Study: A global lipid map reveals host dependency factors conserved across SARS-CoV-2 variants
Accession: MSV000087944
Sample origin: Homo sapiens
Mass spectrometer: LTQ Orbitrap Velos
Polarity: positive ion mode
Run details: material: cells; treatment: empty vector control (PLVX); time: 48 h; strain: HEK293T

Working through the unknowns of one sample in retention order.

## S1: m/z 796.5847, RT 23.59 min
120.9665 531
145.9983 49 C2H6NNaO3P+
164.0089 999 C2H8NNaO4P+
184.0740 136
441.2392 63 C21H39NaO6P+
633.5839 833 C41H77O4+
655.5659 804 C41H76NaO4+
673.5759 36
753.5426 184 C41H79NaO8P+
796.5792 207 precursor
ID: Ion formula probably C43H84NNaO8P+. Likely class: Glycerophospholipids. Estimated probability 0.71.

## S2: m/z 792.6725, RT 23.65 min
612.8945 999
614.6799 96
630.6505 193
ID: Ion formula probably C48H90NO7+. This scan alone may not settle the call. Some main peaks are unassigned, so the spectrum may be mixed.

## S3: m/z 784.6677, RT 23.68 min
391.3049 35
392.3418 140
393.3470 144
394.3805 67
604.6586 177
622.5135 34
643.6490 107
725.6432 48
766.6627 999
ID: Ion formula probably C46H90NO8+.

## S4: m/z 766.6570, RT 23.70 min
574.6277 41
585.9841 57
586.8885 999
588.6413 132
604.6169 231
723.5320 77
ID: The ion is C46H88NO7+. This scan alone may not settle the call. Some main peaks are unassigned, so the spectrum may be mixed.

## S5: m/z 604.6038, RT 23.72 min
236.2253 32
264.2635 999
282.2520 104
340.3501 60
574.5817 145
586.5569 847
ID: The ion is C40H78NO2+. This scan alone may not settle the call. Some main peaks are unassigned, so the spectrum may be mixed.

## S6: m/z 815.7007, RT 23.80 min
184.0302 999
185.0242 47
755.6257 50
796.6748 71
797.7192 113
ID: Ion formula probably C47H96N2O6P+. This scan alone may not settle the call.

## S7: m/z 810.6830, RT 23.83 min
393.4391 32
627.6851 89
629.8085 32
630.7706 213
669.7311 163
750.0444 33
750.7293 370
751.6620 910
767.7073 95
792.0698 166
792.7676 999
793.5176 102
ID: Ion formula probably C48H92NO8+. This scan alone may not settle the call. Some main peaks are unassigned, so the spectrum may be mixed.

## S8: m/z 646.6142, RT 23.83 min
92.0121 64
107.9940 65
173.8391 73
239.2596 70
250.2554 142
262.2538 999 C18H32N+
264.1449 68
264.2703 83
273.9789 81
280.2649 260 C18H34NO+
366.3408 78
430.7071 112
441.2945 83
523.7881 78
605.0760 112
ID: C42H80NO3+; most likely C42H79NO3 as [M+H]+. No structure assigned. This scan alone may not settle the call. Estimated probability 0.88.

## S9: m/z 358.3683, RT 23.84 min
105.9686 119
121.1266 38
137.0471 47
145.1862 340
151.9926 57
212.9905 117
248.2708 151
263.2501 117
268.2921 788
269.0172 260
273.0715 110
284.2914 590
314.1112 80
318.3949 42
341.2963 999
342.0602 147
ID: Ion formula probably C22H48NO2+. This scan alone may not settle the call. Some main peaks are unassigned, so the spectrum may be mixed.

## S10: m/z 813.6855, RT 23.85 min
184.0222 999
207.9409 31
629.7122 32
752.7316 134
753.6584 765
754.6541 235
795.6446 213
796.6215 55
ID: Ion formula probably C47H94N2O6P+. This scan alone may not settle the call.

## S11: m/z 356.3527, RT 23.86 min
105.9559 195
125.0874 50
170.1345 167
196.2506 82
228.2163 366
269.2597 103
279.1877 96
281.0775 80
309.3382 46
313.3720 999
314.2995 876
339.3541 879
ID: Ion formula probably C22H46NO2+. Some main peaks are unassigned, so the spectrum may be mixed.

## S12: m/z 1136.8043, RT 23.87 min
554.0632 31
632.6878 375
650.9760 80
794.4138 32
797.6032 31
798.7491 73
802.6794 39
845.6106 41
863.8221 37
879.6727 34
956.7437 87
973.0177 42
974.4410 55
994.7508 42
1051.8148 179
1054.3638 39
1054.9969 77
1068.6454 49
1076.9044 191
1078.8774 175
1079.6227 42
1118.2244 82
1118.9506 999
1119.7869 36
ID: Ion formula probably C60H114NO18+. This scan alone may not settle the call. Some main peaks are unassigned, so the spectrum may be mixed.

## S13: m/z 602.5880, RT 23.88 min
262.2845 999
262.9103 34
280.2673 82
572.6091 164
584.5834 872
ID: The ion is C40H76NO2+. This scan alone may not settle the call. Some main peaks are unassigned, so the spectrum may be mixed.

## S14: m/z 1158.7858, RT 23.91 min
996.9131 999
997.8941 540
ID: Ion formula probably C60H113NNaO18+. This ion alone may not settle the call.

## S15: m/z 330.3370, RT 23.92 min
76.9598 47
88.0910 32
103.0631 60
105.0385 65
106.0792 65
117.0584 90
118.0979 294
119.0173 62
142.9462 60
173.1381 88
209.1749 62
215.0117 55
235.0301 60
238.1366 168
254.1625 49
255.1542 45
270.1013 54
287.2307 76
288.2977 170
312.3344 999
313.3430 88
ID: Ion formula probably C20H44NO2+. Some main peaks are unassigned, so the spectrum may be mixed.

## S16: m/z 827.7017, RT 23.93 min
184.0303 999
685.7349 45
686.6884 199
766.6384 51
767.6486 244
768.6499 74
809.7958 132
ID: Ion formula probably C48H96N2O6P+. This scan alone may not settle the call.

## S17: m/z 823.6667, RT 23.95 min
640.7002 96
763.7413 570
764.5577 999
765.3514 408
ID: The ion is C46H93N2NaO6P+. This scan alone may not settle the call. Some main peaks are unassigned, so the spectrum may be mixed.

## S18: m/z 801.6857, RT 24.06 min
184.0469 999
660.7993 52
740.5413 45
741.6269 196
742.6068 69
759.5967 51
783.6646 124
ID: Ion formula probably C46H94N2O6P+. This scan alone may not settle the call.

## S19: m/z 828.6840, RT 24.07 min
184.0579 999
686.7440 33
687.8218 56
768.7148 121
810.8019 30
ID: Ion formula probably C48H95NO7P+. This scan alone may not settle the call.
